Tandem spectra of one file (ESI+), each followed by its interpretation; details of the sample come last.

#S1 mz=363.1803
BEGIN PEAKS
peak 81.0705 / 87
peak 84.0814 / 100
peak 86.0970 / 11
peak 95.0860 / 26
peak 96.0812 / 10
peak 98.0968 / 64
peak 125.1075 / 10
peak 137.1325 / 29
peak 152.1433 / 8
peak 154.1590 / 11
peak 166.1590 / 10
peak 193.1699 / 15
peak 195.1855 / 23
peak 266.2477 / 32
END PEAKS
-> Fragments with one fitting formula: 137.1325 C10H17+, 125.1075 C7H13N2+, 98.0968 C6H12N+, 96.0812 C6H10N+, 95.0860 C7H11+, 86.0970 C5H12N+, 84.0814 C5H10N+, 81.0705 C6H9+. Often a marker: 84.0814 (lysine or pipecolate immonium); isomers are possible. It comes off at 536 s.

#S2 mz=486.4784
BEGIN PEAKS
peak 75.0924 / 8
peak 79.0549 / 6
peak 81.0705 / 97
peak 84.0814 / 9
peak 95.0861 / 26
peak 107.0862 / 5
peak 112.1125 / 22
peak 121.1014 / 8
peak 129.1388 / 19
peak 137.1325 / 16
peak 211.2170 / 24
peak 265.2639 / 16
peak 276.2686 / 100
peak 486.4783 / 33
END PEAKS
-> Ion C32H60N3+, likely [M+H]+ of C32H59N3; structure open. (p = 0.79). It comes off at 536 s.
Structure candidates for C32H59N3 [M+H]+, most likely first: CC(C)=CCCC(C)=CCCC(C)=CCNCCCCNCCCNCC=C(C)CCC=C(C)C (in silico) (0.07); CC(C)=CCCC(C)=CCCC(C)=CCNCCCCN(CC=C(C)CCC=C(C)C)CCCN (in silico) (0.03); something else (0.90)
Annotated peaks: 75.0924: C3H11N2+; 79.0549: C6H7+; 81.0705: C6H9+; 84.0814: C5H10N+; 95.0861: C7H11+; 107.0862: C8H11+; 112.1125: C7H14N+; 121.1014: C9H13+; 129.1388: C7H17N2+; 137.1325: C10H17+; 211.2170: C13H27N2+; 265.2639: C17H33N2+; 276.2686: C19H34N+; 486.4783: C32H60N3+ (precursor)

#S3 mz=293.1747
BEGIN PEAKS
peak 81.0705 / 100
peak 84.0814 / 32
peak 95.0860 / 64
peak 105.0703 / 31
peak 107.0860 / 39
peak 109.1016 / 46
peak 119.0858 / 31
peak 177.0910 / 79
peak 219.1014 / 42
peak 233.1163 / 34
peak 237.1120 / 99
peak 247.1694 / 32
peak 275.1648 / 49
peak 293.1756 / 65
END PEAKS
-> Mass differences fit H2O to 275.1648, CH2O2 to 247.1694, C4H8 to 237.1120. Fragments with one fitting formula: 119.0858 C9H11+, 109.1016 C8H13+, 107.0860 C8H11+, 105.0703 C8H9+, 95.0860 C7H11+, 84.0814 C5H10N+, 81.0705 C6H9+. Often a marker: 84.0814 (lysine or pipecolate immonium); isomers are possible. It comes off at 538 s.

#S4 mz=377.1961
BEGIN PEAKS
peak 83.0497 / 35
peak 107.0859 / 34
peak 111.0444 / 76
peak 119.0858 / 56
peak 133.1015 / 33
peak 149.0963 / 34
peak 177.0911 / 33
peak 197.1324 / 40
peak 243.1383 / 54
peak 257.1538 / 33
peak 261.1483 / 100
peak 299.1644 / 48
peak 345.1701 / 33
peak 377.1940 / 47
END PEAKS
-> Composition C21H29O6+; not identified further. (p = 0.99). It comes off at 538 s.
Annotated peaks: 83.0497: C5H7O+; 107.0859: C8H11+; 111.0444: C6H7O2+; 119.0858: C9H11+; 149.0963: C10H13O+; 177.0911: C11H13O2+; 197.1324: C15H17+; 243.1383: C16H19O2+; 257.1538: C17H21O2+; 299.1644: C19H23O3+ loss of C2H6O3; 345.1701: C20H25O5+ loss of CH4O; 377.1940: C21H29O6+ (precursor)

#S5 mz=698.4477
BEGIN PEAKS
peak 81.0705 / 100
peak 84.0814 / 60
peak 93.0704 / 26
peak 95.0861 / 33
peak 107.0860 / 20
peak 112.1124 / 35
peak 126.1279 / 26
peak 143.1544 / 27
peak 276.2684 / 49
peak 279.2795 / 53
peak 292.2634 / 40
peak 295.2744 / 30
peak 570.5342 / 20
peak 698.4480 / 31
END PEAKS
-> Fragments with one fitting formula: 143.1544 C8H19N2+, 126.1279 C8H16N+, 112.1124 C7H14N+, 107.0860 C8H11+, 95.0861 C7H11+, 93.0704 C7H9+, 84.0814 C5H10N+, 81.0705 C6H9+. Often a marker: 84.0814 (lysine or pipecolate immonium); isomers are possible. It comes off at 541 s.

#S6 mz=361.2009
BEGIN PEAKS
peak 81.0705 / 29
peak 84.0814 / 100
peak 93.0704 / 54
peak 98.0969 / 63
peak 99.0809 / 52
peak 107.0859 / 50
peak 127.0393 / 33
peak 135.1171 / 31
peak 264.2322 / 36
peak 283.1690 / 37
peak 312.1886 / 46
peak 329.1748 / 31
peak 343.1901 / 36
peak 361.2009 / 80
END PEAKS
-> Mass differences fit CH4O to 329.1748. Fragments with one fitting formula: 135.1171 C10H15+, 127.0393 C6H7O3+, 107.0859 C8H11+, 99.0809 C6H11O+, 98.0969 C6H12N+, 93.0704 C7H9+, 84.0814 C5H10N+, 81.0705 C6H9+. Often a marker: 84.0814 (lysine or pipecolate immonium); isomers are possible. It comes off at 543 s.

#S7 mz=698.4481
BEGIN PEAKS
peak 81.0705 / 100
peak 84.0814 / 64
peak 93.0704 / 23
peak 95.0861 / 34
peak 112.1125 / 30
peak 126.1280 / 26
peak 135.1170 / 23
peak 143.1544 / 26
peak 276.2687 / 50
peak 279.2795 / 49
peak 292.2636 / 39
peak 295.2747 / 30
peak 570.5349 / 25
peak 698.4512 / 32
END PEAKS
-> Best ion formula, uncertain: C37H64NO11+. This scan alone may not settle the call. (p = 0.77). It comes off at 547 s.
Annotated peaks: 81.0705: C6H9+; 84.0814: C5H10N+; 93.0704: C7H9+; 95.0861: C7H11+; 112.1125: C7H14N+; 126.1280: C8H16N+; 135.1170: C10H15+; 276.2687: C19H34N+; 292.2636: C19H34NO+; 698.4512: C37H64NO11+ (precursor)

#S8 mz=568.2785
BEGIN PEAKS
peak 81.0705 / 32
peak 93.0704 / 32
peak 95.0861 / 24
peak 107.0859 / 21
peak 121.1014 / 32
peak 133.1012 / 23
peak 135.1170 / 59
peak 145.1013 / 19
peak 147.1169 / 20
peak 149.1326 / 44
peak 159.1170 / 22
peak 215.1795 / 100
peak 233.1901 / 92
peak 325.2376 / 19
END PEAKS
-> A weak lead: SQMG 16:3, C25H42O11S, [M+NH4]+. (p = 0.73). It comes off at 548 s.
Annotated peaks: 81.0705: C6H9+; 93.0704: C7H9+; 95.0861: C7H11+; 107.0859: C8H11+; 121.1014: C9H13+; 135.1170: C10H15+; 145.1013: C11H13+; 147.1169: C11H15+; 149.1326: C11H17+; 159.1170: C12H15+; 215.1795: C16H23+; 233.1901: C16H25O+; 325.2376: C19H33O4+

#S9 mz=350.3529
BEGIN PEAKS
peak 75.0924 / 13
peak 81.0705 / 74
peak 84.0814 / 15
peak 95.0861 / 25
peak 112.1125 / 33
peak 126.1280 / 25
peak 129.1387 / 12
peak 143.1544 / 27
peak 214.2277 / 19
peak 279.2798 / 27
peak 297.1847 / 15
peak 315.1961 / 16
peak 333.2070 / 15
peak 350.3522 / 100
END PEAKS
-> Tentatively CC(C)=CCCC(C)=CCCC(C)=CCNCCCNCCCCN or a related isomer (C22H43N3, [M+H]+). (p = 0.51). It comes off at 556 s.
Annotated peaks: 75.0924: C3H11N2+; 81.0705: C6H9+; 84.0814: C5H10N+; 95.0861: C7H11+; 112.1125: C7H14N+; 126.1280: C8H16N+; 129.1387: C7H17N2+; 143.1544: C8H19N2+; 214.2277: C12H28N3+; 279.2798: C18H35N2+ loss of C4H9N; 350.3522: C22H44N3+ (precursor)

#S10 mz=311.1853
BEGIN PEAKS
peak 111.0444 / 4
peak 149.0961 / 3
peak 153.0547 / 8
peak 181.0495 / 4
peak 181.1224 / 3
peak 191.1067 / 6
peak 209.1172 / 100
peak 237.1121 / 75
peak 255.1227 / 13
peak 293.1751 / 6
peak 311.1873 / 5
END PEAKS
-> Ion C17H27O5+, likely [M+H]+ of C17H26O5; structure open. (p = 0.83). It comes off at 558 s.
Annotated peaks: 111.0444: C6H7O2+; 153.0547: C8H9O3+; 181.0495: C9H9O4+; 191.1067: C12H15O2+; 209.1172: C12H17O3+; 237.1121: C13H17O4+ loss of C4H10O; 255.1227: C13H19O5+ loss of C4H8; 293.1751: C17H25O4+ loss of H2O; 311.1873: C17H27O5+ (precursor)

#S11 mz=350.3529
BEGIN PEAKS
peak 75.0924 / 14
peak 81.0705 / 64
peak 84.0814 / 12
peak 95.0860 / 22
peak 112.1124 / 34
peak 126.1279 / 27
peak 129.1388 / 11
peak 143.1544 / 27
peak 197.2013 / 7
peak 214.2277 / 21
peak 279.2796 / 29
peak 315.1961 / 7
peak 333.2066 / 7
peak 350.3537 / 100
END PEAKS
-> Tentatively CC(C)=CCCC(C)=CCCC(C)=CCNCCCNCCCCN or a related isomer (C22H43N3, [M+H]+). (p = 0.52). It comes off at 561 s.
Annotated peaks: 75.0924: C3H11N2+; 81.0705: C6H9+; 84.0814: C5H10N+; 95.0860: C7H11+; 112.1124: C7H14N+; 126.1279: C8H16N+; 129.1388: C7H17N2+; 143.1544: C8H19N2+; 197.2013: C12H25N2+; 214.2277: C12H28N3+; 279.2796: C18H35N2+ loss of C4H9N; 350.3537: C22H44N3+ (precursor)

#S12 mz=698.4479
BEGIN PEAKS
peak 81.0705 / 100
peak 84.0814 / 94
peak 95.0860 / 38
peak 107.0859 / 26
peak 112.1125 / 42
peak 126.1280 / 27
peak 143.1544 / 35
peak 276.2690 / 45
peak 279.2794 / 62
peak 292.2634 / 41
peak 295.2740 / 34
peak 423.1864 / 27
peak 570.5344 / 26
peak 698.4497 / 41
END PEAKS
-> Best ion formula, uncertain: C37H64NO11+. This scan alone may not settle the call. (p = 0.75). It comes off at 561 s.
Annotated peaks: 81.0705: C6H9+; 84.0814: C5H10N+; 95.0860: C7H11+; 107.0859: C8H11+; 112.1125: C7H14N+; 126.1280: C8H16N+; 276.2690: C19H34N+; 423.1864: C18H31O11+; 698.4497: C37H64NO11+ (precursor)

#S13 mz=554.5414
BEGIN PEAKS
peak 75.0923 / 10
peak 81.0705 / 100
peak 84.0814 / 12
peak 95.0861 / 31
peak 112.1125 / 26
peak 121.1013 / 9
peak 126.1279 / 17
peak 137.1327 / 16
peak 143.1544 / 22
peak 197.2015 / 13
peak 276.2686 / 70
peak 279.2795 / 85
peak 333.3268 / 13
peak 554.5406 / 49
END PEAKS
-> Best ion formula, uncertain: C37H68N3+. (p = 0.57). It comes off at 563 s.
Annotated peaks: 75.0923: C3H11N2+; 81.0705: C6H9+; 84.0814: C5H10N+; 95.0861: C7H11+; 112.1125: C7H14N+; 121.1013: C9H13+; 126.1279: C8H16N+; 137.1327: C10H17+; 143.1544: C8H19N2+; 197.2015: C12H25N2+; 276.2686: C19H34N+; 279.2795: C18H35N2+; 333.3268: C22H41N2+; 554.5406: C37H68N3+ (precursor)

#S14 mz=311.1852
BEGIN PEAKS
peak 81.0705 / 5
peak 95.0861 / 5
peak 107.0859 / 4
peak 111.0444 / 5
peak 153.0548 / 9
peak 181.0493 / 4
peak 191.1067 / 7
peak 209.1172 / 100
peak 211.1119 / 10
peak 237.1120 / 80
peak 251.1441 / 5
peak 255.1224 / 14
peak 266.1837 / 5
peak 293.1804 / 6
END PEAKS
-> Ion C17H27O5+, likely [M+H]+ of C17H26O5; structure open. (p = 0.80). It comes off at 564 s.
Annotated peaks: 81.0705: C6H9+; 95.0861: C7H11+; 107.0859: C8H11+; 111.0444: C6H7O2+; 153.0548: C8H9O3+; 181.0493: C9H9O4+; 191.1067: C12H15O2+; 209.1172: C12H17O3+; 211.1119: C15H15O+; 237.1120: C13H17O4+ loss of C4H10O

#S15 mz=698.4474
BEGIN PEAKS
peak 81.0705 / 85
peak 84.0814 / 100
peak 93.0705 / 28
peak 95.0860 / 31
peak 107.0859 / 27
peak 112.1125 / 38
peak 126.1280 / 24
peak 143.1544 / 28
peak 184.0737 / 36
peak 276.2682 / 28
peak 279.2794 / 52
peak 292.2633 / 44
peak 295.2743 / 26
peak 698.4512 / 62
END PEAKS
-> Fragments with one fitting formula: 143.1544 C8H19N2+, 126.1280 C8H16N+, 112.1125 C7H14N+, 107.0859 C8H11+, 95.0860 C7H11+, 93.0705 C7H9+, 84.0814 C5H10N+, 81.0705 C6H9+. Often a marker: 84.0814 (lysine or pipecolate immonium); isomers are possible. It comes off at 567 s.

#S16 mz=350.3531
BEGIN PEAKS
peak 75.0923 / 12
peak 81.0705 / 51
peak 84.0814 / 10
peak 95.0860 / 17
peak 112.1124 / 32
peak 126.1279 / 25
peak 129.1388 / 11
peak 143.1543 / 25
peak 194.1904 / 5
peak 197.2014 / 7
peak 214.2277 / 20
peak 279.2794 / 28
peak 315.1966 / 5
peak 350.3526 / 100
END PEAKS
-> Tentatively CC(C)=CCCC(C)=CCCC(C)=CCNCCCNCCCCN or a related isomer (C22H43N3, [M+H]+). (p = 0.52). It comes off at 568 s.
Annotated peaks: 75.0923: C3H11N2+; 81.0705: C6H9+; 84.0814: C5H10N+; 95.0860: C7H11+; 112.1124: C7H14N+; 126.1279: C8H16N+; 129.1388: C7H17N2+; 143.1543: C8H19N2+; 194.1904: C13H24N+; 197.2014: C12H25N2+; 214.2277: C12H28N3+; 279.2794: C18H35N2+ loss of C4H9N; 350.3526: C22H44N3+ (precursor)

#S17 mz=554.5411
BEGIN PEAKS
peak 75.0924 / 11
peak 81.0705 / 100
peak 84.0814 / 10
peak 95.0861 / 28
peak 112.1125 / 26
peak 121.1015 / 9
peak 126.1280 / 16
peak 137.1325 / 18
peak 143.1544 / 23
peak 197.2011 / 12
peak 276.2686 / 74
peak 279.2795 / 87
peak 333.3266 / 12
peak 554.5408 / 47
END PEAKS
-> Best ion formula, uncertain: C37H68N3+. (p = 0.57). It comes off at 569 s.
Annotated peaks: 75.0924: C3H11N2+; 81.0705: C6H9+; 84.0814: C5H10N+; 95.0861: C7H11+; 112.1125: C7H14N+; 121.1015: C9H13+; 126.1280: C8H16N+; 137.1325: C10H17+; 143.1544: C8H19N2+; 197.2011: C12H25N2+; 276.2686: C19H34N+; 279.2795: C18H35N2+; 333.3266: C22H41N2+; 554.5408: C37H68N3+ (precursor)

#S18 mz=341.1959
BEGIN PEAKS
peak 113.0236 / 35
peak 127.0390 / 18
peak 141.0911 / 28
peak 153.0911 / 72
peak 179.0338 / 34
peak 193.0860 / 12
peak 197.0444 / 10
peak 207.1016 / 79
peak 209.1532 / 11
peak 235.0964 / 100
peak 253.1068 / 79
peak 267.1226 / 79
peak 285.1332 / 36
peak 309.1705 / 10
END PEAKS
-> Composition C18H29O6+; not identified further. (p = 0.91). It comes off at 574 s.
Annotated peaks: 113.0236: C5H5O3+; 127.0390: C6H7O3+; 141.0911: C8H13O2+; 153.0911: C9H13O2+; 179.0338: C9H7O4+; 193.0860: C11H13O3+; 197.0444: C9H9O5+; 207.1016: C12H15O3+; 253.1068: C13H17O5+ loss of C5H12O; 267.1226: C14H19O5+ loss of C4H10O; 285.1332: C14H21O6+ loss of C4H8; 309.1705: C17H25O5+ loss of CH4O

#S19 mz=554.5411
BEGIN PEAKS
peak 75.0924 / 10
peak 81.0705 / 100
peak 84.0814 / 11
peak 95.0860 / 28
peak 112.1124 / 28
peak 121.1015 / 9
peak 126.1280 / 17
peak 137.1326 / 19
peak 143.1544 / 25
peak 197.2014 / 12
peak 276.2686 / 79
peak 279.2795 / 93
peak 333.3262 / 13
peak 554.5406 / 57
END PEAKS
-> Best ion formula, uncertain: C37H68N3+. (p = 0.57). It comes off at 575 s.
Annotated peaks: 75.0924: C3H11N2+; 81.0705: C6H9+; 84.0814: C5H10N+; 95.0860: C7H11+; 112.1124: C7H14N+; 121.1015: C9H13+; 126.1280: C8H16N+; 137.1326: C10H17+; 143.1544: C8H19N2+; 197.2014: C12H25N2+; 276.2686: C19H34N+; 279.2795: C18H35N2+; 554.5406: C37H68N3+ (precursor)

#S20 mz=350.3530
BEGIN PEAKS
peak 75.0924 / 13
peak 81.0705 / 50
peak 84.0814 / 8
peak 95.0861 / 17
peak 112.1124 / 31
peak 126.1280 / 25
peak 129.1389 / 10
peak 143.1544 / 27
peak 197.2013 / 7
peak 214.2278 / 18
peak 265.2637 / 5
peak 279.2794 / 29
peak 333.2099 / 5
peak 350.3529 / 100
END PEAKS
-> Tentatively CC(C)=CCCC(C)=CCCC(C)=CCNCCCNCCCCN or a related isomer (C22H43N3, [M+H]+). (p = 0.52). It comes off at 575 s.
Annotated peaks: 75.0924: C3H11N2+; 81.0705: C6H9+; 84.0814: C5H10N+; 95.0861: C7H11+; 112.1124: C7H14N+; 126.1280: C8H16N+; 129.1389: C7H17N2+; 143.1544: C8H19N2+; 197.2013: C12H25N2+; 214.2278: C12H28N3+; 265.2637: C17H33N2+ loss of C5H11N; 279.2794: C18H35N2+ loss of C4H9N; 350.3529: C22H44N3+ (precursor)

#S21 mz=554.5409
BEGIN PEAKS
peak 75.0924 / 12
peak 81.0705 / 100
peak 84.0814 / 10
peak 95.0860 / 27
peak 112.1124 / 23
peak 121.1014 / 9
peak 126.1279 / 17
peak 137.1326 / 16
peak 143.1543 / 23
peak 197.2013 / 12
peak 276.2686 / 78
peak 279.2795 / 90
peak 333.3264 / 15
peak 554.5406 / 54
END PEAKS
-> Best ion formula, uncertain: C37H68N3+. (p = 0.57). It comes off at 580 s.
Annotated peaks: 75.0924: C3H11N2+; 81.0705: C6H9+; 84.0814: C5H10N+; 95.0860: C7H11+; 112.1124: C7H14N+; 121.1014: C9H13+; 126.1279: C8H16N+; 137.1326: C10H17+; 143.1543: C8H19N2+; 197.2013: C12H25N2+; 276.2686: C19H34N+; 279.2795: C18H35N2+; 554.5406: C37H68N3+ (precursor)

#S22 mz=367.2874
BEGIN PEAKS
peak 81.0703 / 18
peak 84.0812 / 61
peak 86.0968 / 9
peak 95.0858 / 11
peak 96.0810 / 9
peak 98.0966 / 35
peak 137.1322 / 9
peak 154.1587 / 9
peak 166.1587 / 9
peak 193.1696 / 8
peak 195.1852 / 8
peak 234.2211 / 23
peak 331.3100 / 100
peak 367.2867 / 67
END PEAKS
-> Fragments with one fitting formula: 98.0966 C6H12N+, 96.0810 C6H10N+, 95.0858 C7H11+, 86.0968 C5H12N+, 84.0812 C5H10N+, 81.0703 C6H9+. Often a marker: 84.0812 (lysine or pipecolate immonium); isomers are possible. It comes off at 581 s.

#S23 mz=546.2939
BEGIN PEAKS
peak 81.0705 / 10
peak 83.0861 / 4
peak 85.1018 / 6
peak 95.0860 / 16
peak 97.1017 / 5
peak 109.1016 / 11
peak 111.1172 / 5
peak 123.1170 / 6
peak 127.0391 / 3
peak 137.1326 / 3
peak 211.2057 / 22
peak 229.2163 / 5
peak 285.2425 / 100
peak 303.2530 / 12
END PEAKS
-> A weak lead: SQMG 14:0, C23H44O11S, [M+NH4]+. (p = 0.66). It comes off at 583 s.
Annotated peaks: 81.0705: C6H9+; 85.1018: C6H13+; 95.0860: C7H11+; 97.1017: C7H13+; 109.1016: C8H13+; 111.1172: C8H15+; 123.1170: C9H15+; 211.2057: C14H27O+; 229.2163: C14H29O2+; 285.2425: C17H33O3+; 303.2530: C17H35O4+

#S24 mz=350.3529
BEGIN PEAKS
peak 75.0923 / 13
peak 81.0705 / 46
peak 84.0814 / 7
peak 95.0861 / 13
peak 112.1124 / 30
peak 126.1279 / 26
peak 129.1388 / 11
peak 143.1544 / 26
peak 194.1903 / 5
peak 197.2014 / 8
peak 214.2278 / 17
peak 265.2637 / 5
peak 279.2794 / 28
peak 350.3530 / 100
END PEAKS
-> Tentatively CC(C)=CCCC(C)=CCCC(C)=CCNCCCNCCCCN or a related isomer (C22H43N3, [M+H]+). Likely class: Organonitrogen compounds. (p = 0.52). It comes off at 588 s.
Annotated peaks: 75.0923: C3H11N2+; 81.0705: C6H9+; 84.0814: C5H10N+; 95.0861: C7H11+; 112.1124: C7H14N+; 126.1279: C8H16N+; 129.1388: C7H17N2+; 143.1544: C8H19N2+; 194.1903: C13H24N+; 197.2014: C12H25N2+; 214.2278: C12H28N3+; 265.2637: C17H33N2+ loss of C5H11N; 279.2794: C18H35N2+ loss of C4H9N; 350.3530: C22H44N3+ (precursor)

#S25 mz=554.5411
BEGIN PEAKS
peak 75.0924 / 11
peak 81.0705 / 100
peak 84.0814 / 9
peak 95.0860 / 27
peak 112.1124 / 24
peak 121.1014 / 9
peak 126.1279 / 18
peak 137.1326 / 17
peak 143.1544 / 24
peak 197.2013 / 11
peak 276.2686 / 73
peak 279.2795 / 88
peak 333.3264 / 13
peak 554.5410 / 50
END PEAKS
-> Best ion formula, uncertain: C37H68N3+. (p = 0.57). It comes off at 593 s.
Annotated peaks: 75.0924: C3H11N2+; 81.0705: C6H9+; 84.0814: C5H10N+; 95.0860: C7H11+; 112.1124: C7H14N+; 121.1014: C9H13+; 126.1279: C8H16N+; 137.1326: C10H17+; 143.1544: C8H19N2+; 197.2013: C12H25N2+; 276.2686: C19H34N+; 279.2795: C18H35N2+; 554.5410: C37H68N3+ (precursor)

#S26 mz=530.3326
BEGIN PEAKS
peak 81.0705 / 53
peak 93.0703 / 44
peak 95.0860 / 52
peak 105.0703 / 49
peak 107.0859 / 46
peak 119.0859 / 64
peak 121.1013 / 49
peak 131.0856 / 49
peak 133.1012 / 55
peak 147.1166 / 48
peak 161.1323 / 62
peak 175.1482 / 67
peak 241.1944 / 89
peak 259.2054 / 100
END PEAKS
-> Fragments with one fitting formula: 131.0856 C10H11+, 121.1013 C9H13+, 119.0859 C9H11+, 107.0859 C8H11+, 105.0703 C8H9+, 95.0860 C7H11+, 93.0703 C7H9+, 81.0705 C6H9+. It comes off at 593 s.

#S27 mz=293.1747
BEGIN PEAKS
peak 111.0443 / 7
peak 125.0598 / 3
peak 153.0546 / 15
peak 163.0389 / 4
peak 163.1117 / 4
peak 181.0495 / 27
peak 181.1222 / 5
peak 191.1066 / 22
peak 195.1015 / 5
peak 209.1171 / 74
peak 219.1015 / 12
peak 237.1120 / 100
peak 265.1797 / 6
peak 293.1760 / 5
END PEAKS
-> Ion C17H25O4+, likely [M+H]+ of C17H24O4; structure open. (p = 0.84). It comes off at 593 s.
Annotated peaks: 111.0443: C6H7O2+; 153.0546: C8H9O3+; 163.0389: C9H7O3+; 181.0495: C9H9O4+; 181.1222: C11H17O2+; 191.1066: C12H15O2+; 195.1015: C11H15O3+ loss of C6H10O; 209.1171: C12H17O3+ loss of C5H8O; 219.1015: C13H15O3+ loss of C4H10O; 237.1120: C13H17O4+ loss of C4H8; 265.1797: C16H25O3+ loss of CO; 293.1760: C17H25O4+ (precursor)

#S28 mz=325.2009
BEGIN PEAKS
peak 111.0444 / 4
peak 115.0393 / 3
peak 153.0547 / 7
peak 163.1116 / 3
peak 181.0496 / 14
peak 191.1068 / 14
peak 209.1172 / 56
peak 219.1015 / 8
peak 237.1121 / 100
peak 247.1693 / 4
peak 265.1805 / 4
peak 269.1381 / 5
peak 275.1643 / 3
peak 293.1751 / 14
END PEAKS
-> Ion C18H29O5+, likely [M+H]+ of C18H28O5; structure open. (p = 0.82). It comes off at 593 s.
Annotated peaks: 153.0547: C8H9O3+; 181.0496: C9H9O4+; 191.1068: C12H15O2+; 209.1172: C12H17O3+; 237.1121: C13H17O4+ loss of C5H12O; 265.1805: C16H25O3+ loss of C2H4O2; 293.1751: C17H25O4+ loss of CH4O

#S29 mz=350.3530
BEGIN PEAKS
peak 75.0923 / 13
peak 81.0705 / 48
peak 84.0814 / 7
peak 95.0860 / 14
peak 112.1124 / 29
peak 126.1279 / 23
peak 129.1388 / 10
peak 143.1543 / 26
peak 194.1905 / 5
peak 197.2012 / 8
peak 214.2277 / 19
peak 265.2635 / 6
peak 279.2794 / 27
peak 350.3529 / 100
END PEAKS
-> Tentatively CC(C)=CCCC(C)=CCCC(C)=CCNCCCNCCCCN or a related isomer (C22H43N3, [M+H]+). Likely class: Organonitrogen compounds. (p = 0.52). It comes off at 594 s.
Annotated peaks: 75.0923: C3H11N2+; 81.0705: C6H9+; 84.0814: C5H10N+; 95.0860: C7H11+; 112.1124: C7H14N+; 126.1279: C8H16N+; 129.1388: C7H17N2+; 143.1543: C8H19N2+; 194.1905: C13H24N+; 197.2012: C12H25N2+; 214.2277: C12H28N3+; 279.2794: C18H35N2+ loss of C4H9N; 350.3529: C22H44N3+ (precursor)

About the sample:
Source given for the study: environmental samples
MS platform: Q Exactive
Preparation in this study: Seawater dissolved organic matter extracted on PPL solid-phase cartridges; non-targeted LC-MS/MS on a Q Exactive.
Extract: PPL solid-phase extraction
Setting: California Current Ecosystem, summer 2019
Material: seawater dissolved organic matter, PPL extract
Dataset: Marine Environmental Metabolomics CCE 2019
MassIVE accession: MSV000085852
